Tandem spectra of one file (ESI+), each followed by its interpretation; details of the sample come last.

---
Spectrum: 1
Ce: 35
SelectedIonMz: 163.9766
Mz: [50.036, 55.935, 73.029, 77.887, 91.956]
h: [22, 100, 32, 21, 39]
Likely inorganic or metal-containing ion. This scan alone may not settle the call. RT = 260 s

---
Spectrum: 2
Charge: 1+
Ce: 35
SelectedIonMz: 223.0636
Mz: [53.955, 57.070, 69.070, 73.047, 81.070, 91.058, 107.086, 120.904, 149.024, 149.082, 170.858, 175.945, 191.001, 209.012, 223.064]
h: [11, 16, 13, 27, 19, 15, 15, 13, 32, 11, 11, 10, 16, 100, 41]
Likely metal adduct ion. RT = 261 s

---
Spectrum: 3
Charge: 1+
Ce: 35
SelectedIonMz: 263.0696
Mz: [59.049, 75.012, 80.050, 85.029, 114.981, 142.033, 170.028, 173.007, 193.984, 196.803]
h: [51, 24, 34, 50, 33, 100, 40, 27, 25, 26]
Ion formula C9H15N2O5S+; adduct and structure open. Class: Carboxylic acids and derivatives. This scan alone may not settle the call. RT = 261 s.
Peak assignments: 170.028: C7H8NO2S+ (loss of C2H7NO3) | 142.033: C6H8NOS+ | 85.029: C4H5O2+ | 80.050: C5H6N+ | 59.049: C3H7O+
Chance of each structure for C9H16N2O6S [M+H-H2O]+: O=C(O)CCC(O)NC(CS)C(=O)NCC(=O)O (in silico) (14%) | not listed (86%)

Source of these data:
Sample origin: Vibrio cholerae
Instrument: Thermo Fusion Orbitrap
Study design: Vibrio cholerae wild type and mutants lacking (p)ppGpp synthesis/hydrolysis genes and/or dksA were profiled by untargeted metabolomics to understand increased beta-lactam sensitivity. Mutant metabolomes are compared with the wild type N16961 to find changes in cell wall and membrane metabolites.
Sample metadata: material: bacterial cells; strain: N16961 background; method: rp pos; sample source: Bacterial origin; factor: mutanat
Project: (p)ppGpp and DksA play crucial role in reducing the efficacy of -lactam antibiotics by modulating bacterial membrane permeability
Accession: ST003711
